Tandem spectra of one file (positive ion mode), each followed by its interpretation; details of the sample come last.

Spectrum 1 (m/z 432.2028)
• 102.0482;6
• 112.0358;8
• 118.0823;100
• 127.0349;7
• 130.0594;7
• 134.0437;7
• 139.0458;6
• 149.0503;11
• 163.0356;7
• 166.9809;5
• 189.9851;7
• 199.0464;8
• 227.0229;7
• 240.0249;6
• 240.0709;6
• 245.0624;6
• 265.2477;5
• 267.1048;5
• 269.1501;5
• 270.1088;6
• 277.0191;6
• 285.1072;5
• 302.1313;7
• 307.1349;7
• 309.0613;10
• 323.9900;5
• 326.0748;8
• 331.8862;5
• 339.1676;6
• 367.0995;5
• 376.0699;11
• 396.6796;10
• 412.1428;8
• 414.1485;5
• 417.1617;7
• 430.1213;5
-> Tentative composition C23H30NO7+. A better scan would help confirm this. Eluted at 0.3 min.

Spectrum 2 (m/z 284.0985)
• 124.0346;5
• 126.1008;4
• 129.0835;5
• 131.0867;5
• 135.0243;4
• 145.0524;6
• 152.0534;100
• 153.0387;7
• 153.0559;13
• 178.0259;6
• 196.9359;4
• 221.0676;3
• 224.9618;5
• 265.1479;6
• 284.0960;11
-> [M+H]+ of C10H13N5O5; probably Guanosine, Nc1nc2c(ncn2C2OC(CO)C(O)C2O)c(=O)[nH]1 or a near isomer. Estimated probability 0.71. Eluted at 0.4 min.
Peaks:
  126.1008 = C6H12N3+
  153.0387 = C5H5N4O2+
  284.0960 = precursor

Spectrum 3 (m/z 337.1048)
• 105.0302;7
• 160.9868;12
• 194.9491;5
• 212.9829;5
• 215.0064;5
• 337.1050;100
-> Tentative composition C18H18NaO5+. A better scan would help confirm this. Eluted at 0.0 min.

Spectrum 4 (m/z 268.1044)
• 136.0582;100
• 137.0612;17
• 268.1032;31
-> Tentatively Adenosine, Nc1ncnc2c1ncn2C1OC(CO)C(O)C1O or a related isomer (C10H13N5O4, [M+H]+). A better scan would help confirm this. Estimated probability 0.61. Eluted at 0.4 min.
Candidates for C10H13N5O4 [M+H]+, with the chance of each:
  Adenosine, Nc1ncnc2c1ncn2C1OC(CO)C(O)C1O: 30%
  something else: 70%

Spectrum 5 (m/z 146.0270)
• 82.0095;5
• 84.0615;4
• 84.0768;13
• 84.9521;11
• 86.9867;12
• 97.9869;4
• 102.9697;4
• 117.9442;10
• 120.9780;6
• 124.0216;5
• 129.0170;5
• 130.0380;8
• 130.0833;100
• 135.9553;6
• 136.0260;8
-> Tentative composition C5H8NO2S+. Another ion of the same compound would help confirm this. Some main peaks are unassigned, so the spectrum may be mixed. Eluted at 0.2 min.

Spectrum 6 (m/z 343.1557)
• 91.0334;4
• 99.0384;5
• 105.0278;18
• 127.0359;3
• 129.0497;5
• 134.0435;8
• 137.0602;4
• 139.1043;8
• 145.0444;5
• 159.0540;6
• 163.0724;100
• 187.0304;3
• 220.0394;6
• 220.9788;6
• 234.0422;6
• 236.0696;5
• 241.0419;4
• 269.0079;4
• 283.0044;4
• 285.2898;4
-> Composition C20H23O5+; not identified further. A better scan would help confirm this. Some main peaks are unassigned, so the spectrum may be mixed. Eluted at 0.3 min.

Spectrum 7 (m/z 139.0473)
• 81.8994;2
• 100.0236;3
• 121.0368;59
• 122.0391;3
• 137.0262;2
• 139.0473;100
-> Composition C4H8N2NaO2+; not identified further. A better scan would help confirm this. Estimated probability 0.97. Eluted at 0.3 min.
Peaks:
  121.0368 = C4H6N2NaO+ (H2O lost)
  139.0473 = precursor

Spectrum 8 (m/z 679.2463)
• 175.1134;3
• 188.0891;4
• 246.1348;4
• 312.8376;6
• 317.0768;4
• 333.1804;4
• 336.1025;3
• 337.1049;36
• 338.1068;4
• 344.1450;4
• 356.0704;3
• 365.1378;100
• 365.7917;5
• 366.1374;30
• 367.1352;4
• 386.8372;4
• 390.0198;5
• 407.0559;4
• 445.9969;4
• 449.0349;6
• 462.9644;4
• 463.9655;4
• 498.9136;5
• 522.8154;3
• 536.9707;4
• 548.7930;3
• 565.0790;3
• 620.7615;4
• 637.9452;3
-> Unknown. Eluted at 0.5 min.

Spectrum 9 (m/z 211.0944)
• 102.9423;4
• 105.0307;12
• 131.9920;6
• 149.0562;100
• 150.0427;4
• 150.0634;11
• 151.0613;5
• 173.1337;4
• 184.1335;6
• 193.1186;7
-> Composition C11H15O4+; not identified further. A better scan would help confirm this. Some main peaks are unassigned, so the spectrum may be mixed. Eluted at 0.1 min.

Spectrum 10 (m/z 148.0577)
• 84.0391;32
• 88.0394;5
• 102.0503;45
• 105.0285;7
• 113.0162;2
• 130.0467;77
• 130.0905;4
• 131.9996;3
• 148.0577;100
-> Composition C3H11NNaO4+; not identified further. Another ion of the same compound would help confirm this. Eluted at 0.3 min.

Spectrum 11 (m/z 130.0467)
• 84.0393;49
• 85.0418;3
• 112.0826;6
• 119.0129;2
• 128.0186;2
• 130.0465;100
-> Composition C3H9NNaO3+; not identified further. A better scan would help confirm this. Eluted at 0.3 min.

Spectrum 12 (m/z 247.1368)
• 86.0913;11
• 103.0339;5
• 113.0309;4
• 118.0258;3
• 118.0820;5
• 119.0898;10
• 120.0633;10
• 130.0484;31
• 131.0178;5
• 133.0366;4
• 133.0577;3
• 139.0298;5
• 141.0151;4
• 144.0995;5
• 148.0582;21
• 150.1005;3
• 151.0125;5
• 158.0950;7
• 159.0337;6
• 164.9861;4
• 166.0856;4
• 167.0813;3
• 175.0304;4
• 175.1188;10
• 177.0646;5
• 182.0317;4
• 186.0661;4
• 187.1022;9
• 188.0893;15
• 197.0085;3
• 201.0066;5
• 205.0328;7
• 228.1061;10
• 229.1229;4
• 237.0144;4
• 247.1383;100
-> Fragments with one fitting formula: 120.0633 C4H10NO3+. Eluted at 0.3 min.

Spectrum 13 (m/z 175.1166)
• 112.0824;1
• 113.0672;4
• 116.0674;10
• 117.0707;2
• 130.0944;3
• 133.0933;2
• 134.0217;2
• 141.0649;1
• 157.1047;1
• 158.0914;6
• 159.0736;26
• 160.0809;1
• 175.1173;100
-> Composition C6H15N4O2+; not identified further. Eluted at 0.3 min.

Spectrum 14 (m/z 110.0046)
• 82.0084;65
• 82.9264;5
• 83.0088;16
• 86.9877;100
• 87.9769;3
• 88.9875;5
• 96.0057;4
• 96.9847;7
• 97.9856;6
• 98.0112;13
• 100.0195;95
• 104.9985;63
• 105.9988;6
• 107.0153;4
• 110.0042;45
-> Tentative composition C5H4NS+. Another ion of the same compound would help confirm this. Some main peaks are unassigned, so the spectrum may be mixed. Eluted at 0.2 min.

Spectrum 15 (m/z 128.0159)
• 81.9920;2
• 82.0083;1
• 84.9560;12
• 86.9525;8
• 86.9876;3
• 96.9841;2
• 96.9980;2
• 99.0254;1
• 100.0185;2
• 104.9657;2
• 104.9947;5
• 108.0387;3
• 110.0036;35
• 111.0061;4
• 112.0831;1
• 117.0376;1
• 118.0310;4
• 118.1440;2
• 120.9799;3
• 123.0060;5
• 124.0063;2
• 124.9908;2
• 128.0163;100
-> Composition C5H6NOS+; not identified further. A better scan would help confirm this. Eluted at 0.2 min.

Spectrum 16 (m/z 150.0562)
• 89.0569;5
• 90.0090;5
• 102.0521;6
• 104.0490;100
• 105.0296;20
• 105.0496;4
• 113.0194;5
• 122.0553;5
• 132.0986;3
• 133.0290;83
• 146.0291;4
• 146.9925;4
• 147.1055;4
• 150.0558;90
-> Tentative composition C8H8NO2+. A better scan would help confirm this. Estimated probability 0.68. Eluted at 0.3 min.
Peaks:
  104.0490 = C7H6N+ (CH2O2 lost)
  133.0290 = C8H5O2+ (NH3 lost)
  150.0558 = precursor

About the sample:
Species: Homo sapiens
Instrument: maXis
Study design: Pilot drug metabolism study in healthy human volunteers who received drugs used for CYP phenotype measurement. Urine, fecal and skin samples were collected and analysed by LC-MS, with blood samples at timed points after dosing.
Material: skin
Clinical group: healthy
Data set: DrugMetabolism
Keywords: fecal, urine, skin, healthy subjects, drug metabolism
